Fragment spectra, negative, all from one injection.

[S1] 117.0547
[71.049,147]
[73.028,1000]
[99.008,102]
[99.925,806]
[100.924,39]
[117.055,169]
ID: Fragments with one fitting formula: 73.028 C3H5O2-. The spectrum may be mixed. tR 2.8 min. Collision energy 40.

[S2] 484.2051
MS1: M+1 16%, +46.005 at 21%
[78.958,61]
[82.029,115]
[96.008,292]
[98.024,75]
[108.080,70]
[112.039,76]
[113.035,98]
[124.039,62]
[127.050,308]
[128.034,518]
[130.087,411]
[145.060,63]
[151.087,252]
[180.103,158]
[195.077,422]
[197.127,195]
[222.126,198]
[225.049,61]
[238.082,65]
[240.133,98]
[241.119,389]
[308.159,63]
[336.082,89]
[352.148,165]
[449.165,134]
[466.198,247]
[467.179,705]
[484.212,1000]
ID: Candidate ion formulas, none certain: C25H30N3O7- (score 0.35, explains 91%). Mass differences fit H2O + NH3 to 449.165. Fragments with one fitting formula: 145.060 C5H9N2O3-, 128.034 C5H6NO3-, 98.024 C4H4NO2-. tR 2.9 min. Collision energy 40.

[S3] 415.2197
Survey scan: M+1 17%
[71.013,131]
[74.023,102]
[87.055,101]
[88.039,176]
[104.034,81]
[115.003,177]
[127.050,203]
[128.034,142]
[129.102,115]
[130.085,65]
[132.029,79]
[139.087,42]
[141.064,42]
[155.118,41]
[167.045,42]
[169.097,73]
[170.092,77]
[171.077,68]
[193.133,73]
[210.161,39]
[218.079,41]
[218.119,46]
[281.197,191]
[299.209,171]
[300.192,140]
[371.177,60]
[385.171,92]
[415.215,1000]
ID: Candidate ion formulas, none certain: C18H31N4O7- (score 0.23, explains 100%). Fragments with one fitting formula: 155.118 C8H15N2O-, 128.034 C5H6NO3-, 115.003 C4H3O4-, 104.034 C3H6NO3-, 88.039 C3H6NO2-, 87.055 C3H7N2O-, 74.023 C2H4NO2-, 71.013 C3H3O2-. Often a marker: 74.023 (glycinate); isomers are possible. tR 2.8 min. Collision energy 40.

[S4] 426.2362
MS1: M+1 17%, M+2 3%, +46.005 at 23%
[78.958,25]
[80.963,18]
[82.029,20] C4H4NO-
[83.060,43] C4H7N2-
[84.044,19] C4H6NO-
[87.055,55] C3H7N2O-
[96.958,93]
[97.040,29] C4H5N2O-
[109.040,19] C5H5N2O-
[113.071,188] C5H9N2O-
[114.054,20] C5H8NO2-
[124.040,19] C6H6NO2-
[127.050,216] C5H7N2O2-
[128.034,40] C5H6NO3-
[130.086,24] C6H12NO2-
[145.061,32] C5H9N2O3-
[153.103,29] C8H13N2O-
[155.119,30] C8H15N2O-
[166.123,27] C10H16NO-
[180.113,290] C9H14N3O-
[183.112,74] C9H15N2O2-
[198.124,171] C9H16N3O2-
[206.094,29]
[224.104,52]
[242.113,101] C10H16N3O4-
[280.166,44]
[408.236,28]
[426.235,1000] precursor
ID: Ion C19H32N5O6-, likely [M-H]- of C19H33N5O6; structure open. A better scan would help confirm this. Estimated probability 0.93. tR 2.9 min. Collision energy 40.

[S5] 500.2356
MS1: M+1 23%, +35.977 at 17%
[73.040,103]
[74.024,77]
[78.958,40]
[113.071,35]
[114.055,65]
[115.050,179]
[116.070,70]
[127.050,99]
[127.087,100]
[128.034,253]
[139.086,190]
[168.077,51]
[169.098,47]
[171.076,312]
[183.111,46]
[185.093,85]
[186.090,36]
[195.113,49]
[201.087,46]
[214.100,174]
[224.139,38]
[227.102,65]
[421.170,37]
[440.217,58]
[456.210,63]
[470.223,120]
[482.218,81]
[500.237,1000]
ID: Candidate ion formulas, none certain: C21H34N5O9- (score 0.15, explains 93%). Mass differences fit CH2O to 470.223. Fragments with one fitting formula: 128.034 C5H6NO3-, 116.070 C5H10NO2-, 115.050 C4H7N2O2-, 114.055 C5H8NO2-, 113.071 C5H9N2O-, 74.024 C2H4NO2-, 73.040 C2H5N2O-. Often a marker: 74.024 (glycinate); isomers are possible. tR 2.9 min. Collision energy 40.

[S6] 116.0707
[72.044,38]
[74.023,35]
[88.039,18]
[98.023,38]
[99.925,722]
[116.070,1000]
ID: The ion is C5H10NO2-. May be an in-source fragment. The spectrum may be mixed. tR 2.8 min. Collision energy 40.

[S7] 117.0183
[71.049,127]
[73.028,1000] C3H5O2- loss of CO2
[99.008,96] C4H3O3- loss of H2O
[99.925,707]
[100.925,25]
[117.018,267] precursor
ID: Tentatively Succinic acid, O=C(O)CCC(=O)O (C4H6O4, [M-H]-). Estimated probability 0.65. The spectrum may be mixed. tR 2.9 min. Collision energy 40.
Candidates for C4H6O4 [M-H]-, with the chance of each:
- Succinic acid, O=C(O)CCC(=O)O (0.65)
- not listed (0.35)

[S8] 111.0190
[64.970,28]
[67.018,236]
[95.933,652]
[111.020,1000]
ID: Ion formula probably C4H3N2O2-. May be an in-source fragment. tR 2.8 min. Collision energy 40.

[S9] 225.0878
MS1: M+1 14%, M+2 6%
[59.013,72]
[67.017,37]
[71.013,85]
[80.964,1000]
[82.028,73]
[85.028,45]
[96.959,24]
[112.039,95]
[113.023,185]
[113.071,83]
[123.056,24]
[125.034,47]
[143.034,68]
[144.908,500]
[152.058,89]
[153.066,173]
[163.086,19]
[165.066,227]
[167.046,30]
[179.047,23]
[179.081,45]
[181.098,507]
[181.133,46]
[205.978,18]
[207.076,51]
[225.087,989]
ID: The ion is C10H13N2O4-. tR 2.8 min. Collision energy 40.

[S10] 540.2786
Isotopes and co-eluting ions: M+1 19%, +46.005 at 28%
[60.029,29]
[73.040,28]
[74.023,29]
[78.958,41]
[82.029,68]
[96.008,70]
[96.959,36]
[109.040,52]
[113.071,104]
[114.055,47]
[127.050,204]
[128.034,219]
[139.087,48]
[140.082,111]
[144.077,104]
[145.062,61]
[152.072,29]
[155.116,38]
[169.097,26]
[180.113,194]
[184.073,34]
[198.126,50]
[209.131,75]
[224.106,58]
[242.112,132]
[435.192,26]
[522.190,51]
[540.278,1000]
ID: Fragments with one fitting formula: 139.087 C7H11N2O-, 128.034 C5H6NO3-, 114.055 C5H8NO2-, 113.071 C5H9N2O-, 96.008 C4H2NO2-, 82.029 C4H4NO-, 74.023 C2H4NO2-, 73.040 C2H5N2O-. tR 2.8 min. Collision energy 40.

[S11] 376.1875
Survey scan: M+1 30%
[71.984,22]
[102.054,25]
[110.082,22]
[112.864,20]
[113.035,34]
[114.055,1000] C5H8NO2-
[116.070,25]
[128.034,88] C5H6NO3-
[153.066,73] C7H9N2O2-
[155.080,39]
[261.124,77] C14H17N2O3-
[316.121,112]
[358.140,23]
[376.188,452] precursor
ID: [M-H]- of C19H27N3O5; a weak lead is Tyr-Val-Pro, CC(C)C(NC(=O)C(N)Cc1ccc(O)cc1)C(=O)N1CCCC1C(=O)O or something close to it. Estimated probability 0.51. tR 2.9 min. Collision energy 40.
Candidates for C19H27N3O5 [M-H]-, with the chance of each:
- Tyr-Val-Pro, CC(C)C(NC(=O)C(N)Cc1ccc(O)cc1)C(=O)N1CCCC1C(=O)O (0.21)
- Val-Tyr-Pro, CC(C)C(N)C(=O)NC(Cc1ccc(O)cc1)C(=O)N1CCCC1C(=O)O (0.05)
- not listed (0.74)

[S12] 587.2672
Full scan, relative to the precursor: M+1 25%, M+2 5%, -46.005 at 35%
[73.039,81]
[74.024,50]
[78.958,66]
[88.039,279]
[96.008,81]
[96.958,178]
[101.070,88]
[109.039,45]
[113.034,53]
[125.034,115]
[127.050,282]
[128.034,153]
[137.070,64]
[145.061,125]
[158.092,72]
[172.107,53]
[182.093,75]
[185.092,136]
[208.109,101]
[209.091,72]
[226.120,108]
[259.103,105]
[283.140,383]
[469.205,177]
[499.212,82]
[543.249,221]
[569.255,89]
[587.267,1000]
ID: Mass differences fit H2O to 569.255. Fragments with one fitting formula: 113.034 C4H5N2O2-, 101.070 C4H9N2O-, 88.039 C3H6NO2-, 74.024 C2H4NO2-, 73.039 C2H5N2O-. tR 2.9 min. Collision energy 40.

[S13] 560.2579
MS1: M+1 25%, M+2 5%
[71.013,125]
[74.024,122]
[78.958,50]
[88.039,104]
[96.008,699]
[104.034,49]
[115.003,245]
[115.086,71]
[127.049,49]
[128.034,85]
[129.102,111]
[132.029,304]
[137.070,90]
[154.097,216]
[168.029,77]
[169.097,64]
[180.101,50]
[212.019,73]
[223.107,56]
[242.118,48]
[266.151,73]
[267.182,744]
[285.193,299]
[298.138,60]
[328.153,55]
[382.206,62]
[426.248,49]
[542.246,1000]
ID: Candidate ion formulas, none certain: C28H38N3O9- (score 0.13, explains 100%). Mass differences fit H2O to 542.246. Fragments with one fitting formula: 115.086 C5H11N2O-, 115.003 C4H3O4-, 88.039 C3H6NO2-, 74.024 C2H4NO2-, 71.013 C3H3O2-. tR 2.8 min. Collision energy 40.

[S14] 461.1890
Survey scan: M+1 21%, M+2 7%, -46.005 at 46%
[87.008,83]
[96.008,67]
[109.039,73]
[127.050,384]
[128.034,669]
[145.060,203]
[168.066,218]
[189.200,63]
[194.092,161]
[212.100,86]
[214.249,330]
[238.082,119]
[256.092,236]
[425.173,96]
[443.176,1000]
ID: Candidate ion formulas, none certain: C18H29N4O10- (score 0.37, explains 83%); C23H29N2O8- (score 0.09, explains 83%). Mass differences fit H2O to 443.176. Fragments with one fitting formula: 145.060 C5H9N2O3-, 128.034 C5H6NO3-, 87.008 C3H3O3-. tR 2.8 min. Collision energy 40.

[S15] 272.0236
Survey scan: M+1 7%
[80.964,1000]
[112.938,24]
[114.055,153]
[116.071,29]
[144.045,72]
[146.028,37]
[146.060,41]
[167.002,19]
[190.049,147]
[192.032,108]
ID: Candidate ion formulas, none certain: C10H10NO6S- (score 0.83, explains 95%). Top candidate: [M-H]- of C10H11NO6S. If C10H10NO6S-: peaks explained: 190.049 C10H8NO3-, 146.060 C9H8NO-, 144.045 C9H6NO-, 80.964 HO3S-. tR 2.8 min. Collision energy 40.

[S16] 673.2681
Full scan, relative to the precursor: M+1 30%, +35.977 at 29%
[78.958,134]
[82.028,140] C4H4NO-
[84.044,105] C4H6NO-
[101.070,198] C4H9N2O-
[102.055,237] C4H8NO2-
[109.016,82]
[113.071,78] C5H9N2O-
[115.086,82] C5H11N2O-
[127.050,406] C5H7N2O2-
[127.087,129] C6H11N2O-
[128.034,1000] C5H6NO3-
[145.061,441] C5H9N2O3-
[146.044,253] C5H8NO4-
[152.070,276] C8H10NO2-
[153.066,263] C7H9N2O2-
[169.096,104] C8H13N2O2-
[170.090,81]
[171.076,236] C7H11N2O3-
[195.113,108] C10H15N2O2-
[196.060,76]
[215.064,199]
[256.129,104] C11H18N3O4-
[330.128,135]
[350.127,77]
[429.198,82]
[544.224,139]
[655.264,284]
[673.269,990] precursor
ID: Ion formula probably C27H41N6O14-. Another ion of the same compound would help confirm this. Estimated probability 0.55. tR 2.9 min. Collision energy 40.

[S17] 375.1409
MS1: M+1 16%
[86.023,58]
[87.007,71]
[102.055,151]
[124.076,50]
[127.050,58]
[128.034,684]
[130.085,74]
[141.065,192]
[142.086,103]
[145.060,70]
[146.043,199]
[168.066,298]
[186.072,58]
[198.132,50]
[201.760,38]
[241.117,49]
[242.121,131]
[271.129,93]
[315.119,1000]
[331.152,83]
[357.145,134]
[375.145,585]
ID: Mass differences fit C2H4O2 to 315.119. Fragments with one fitting formula: 128.034 C5H6NO3-, 102.055 C4H8NO2-, 87.007 C3H3O3-, 86.023 C3H4NO2-. tR 2.9 min. Collision energy 40.

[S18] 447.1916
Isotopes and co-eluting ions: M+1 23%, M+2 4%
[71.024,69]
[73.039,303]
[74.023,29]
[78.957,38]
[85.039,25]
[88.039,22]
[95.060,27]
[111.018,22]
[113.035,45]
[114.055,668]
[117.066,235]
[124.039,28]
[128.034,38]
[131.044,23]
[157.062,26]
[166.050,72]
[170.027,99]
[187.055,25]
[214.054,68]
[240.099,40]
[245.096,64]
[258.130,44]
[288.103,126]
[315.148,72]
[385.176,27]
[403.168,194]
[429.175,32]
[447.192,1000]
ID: Mass differences fit C5H8O4 to 315.148. Fragments with one fitting formula: 128.034 C5H6NO3-, 73.039 C2H5N2O-, 71.024 C2H3N2O-. tR 2.9 min. Collision energy 40.

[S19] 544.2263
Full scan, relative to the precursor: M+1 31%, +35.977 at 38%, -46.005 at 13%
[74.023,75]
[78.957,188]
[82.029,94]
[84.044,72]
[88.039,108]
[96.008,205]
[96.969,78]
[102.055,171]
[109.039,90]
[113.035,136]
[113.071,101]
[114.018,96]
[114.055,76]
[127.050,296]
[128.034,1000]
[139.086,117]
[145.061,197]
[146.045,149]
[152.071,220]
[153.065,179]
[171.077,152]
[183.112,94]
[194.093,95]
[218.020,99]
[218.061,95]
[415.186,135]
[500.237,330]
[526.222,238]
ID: Fragments with one fitting formula: 128.034 C5H6NO3-, 114.018 C4H4NO3-, 113.071 C5H9N2O-, 102.055 C4H8NO2-, 88.039 C3H6NO2-, 82.029 C4H4NO-. tR 2.8 min. Collision energy 40.
